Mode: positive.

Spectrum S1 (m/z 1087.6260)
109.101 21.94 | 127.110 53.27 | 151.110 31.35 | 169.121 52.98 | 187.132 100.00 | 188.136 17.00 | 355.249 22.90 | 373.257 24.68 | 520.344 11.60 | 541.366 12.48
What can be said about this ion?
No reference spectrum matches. Formula: undetermined. By mass alone: 109.101 C8H13+. Elutes at 290 s.

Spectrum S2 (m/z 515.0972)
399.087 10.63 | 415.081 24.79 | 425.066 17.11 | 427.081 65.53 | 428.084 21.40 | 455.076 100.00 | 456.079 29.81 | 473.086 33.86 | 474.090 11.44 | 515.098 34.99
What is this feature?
Fragment formulas: 473.086 C26H17O9+, 455.076 C26H15O8+, 427.081 C25H15O7+, 415.081 C24H15O7+. C28H19O10+; most likely C28H18O10 as [M+H]+. No structure assigned. (p = 0.88). Elutes at 292 s.
Ranked candidates for C28H18O10 [M+H]+: CC(=O)OC1C2C(=O)c3c(C)cc(O)c4c3C1(COC4=O)C1=C2c2c(C)cc(O)c3c(=O)occ(c23)C1=O (in silico), p=0.06; CC(=O)OC1C2C(=O)c3c(C)cc(O)c4c3C1(COC4=O)c1c2c2c(C)cc(=O)c3coc(O)c(c1=O)c23 (in silico), p=0.05; other, p=0.89

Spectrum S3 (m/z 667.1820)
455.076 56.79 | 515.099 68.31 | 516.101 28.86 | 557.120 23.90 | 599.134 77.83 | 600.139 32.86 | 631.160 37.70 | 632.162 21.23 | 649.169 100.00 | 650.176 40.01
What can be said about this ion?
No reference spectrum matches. Formula: undetermined. Precursor loses H2O to 649.169, 2 H2O to 631.160. Elutes at 293 s.

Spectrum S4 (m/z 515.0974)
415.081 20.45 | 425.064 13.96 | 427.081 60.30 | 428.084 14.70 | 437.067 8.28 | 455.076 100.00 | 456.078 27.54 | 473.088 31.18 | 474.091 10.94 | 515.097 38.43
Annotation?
Fragments: 455.076 C26H15O8+, 427.081 C25H15O7+, 425.064 C25H13O7+, 415.081 C24H15O7+. C28H19O10+; most likely C28H18O10 as [M+H]+. No structure assigned. (p = 0.88). Elutes at 298 s.
Ranked candidates for C28H18O10 [M+H]+: CC(=O)OC1C2C(=O)c3c(C)cc(O)c4c3C1(COC4=O)C1=C2c2c(C)cc(O)c3c(=O)occ(c23)C1=O (in silico), p=0.06; CC(=O)OC1C2C(=O)c3c(C)cc(O)c4c3C1(COC4=O)c1c2c2c(C)cc(=O)c3coc(O)c(c1=O)c23 (in silico), p=0.05; other, p=0.89

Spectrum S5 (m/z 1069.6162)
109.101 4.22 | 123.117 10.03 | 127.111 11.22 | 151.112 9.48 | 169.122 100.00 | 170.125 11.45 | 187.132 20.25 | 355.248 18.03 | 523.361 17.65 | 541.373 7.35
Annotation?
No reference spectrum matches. Formula: undetermined. By mass alone: 169.122 C10H17O2+, 151.112 C10H15O+, 127.111 C8H15O+, 123.117 C9H15+. Elutes at 300 s.

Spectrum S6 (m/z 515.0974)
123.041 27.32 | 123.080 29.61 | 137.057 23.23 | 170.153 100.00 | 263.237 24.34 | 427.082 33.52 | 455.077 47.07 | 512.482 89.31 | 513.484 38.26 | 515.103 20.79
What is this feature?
The ion is C28H19O10+. A better scan would help confirm this. Much of the strong signal is not assigned to this ion. Elutes at 304 s.

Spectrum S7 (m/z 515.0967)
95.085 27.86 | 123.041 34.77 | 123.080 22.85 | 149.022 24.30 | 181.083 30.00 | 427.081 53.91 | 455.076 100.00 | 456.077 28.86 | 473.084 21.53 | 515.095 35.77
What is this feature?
The ion is C28H19O10+. A better scan would help confirm this. Elutes at 310 s.

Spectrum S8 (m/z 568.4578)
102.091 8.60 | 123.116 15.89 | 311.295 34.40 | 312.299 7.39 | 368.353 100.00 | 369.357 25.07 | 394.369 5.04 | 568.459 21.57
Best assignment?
Best ion formula, uncertain: C33H62NO6+. Elutes at 337 s.

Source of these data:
Organism: Trichosporiella cerebriformis
Instrument: impact HD
Preparation in this study: Fungi grown on Cheerios-based solid medium, extracted, and analysed by LC-MS/MS on a Bruker impact HD QTOF.
Material: fungal culture extract
Medium: Cheerios-based medium
Data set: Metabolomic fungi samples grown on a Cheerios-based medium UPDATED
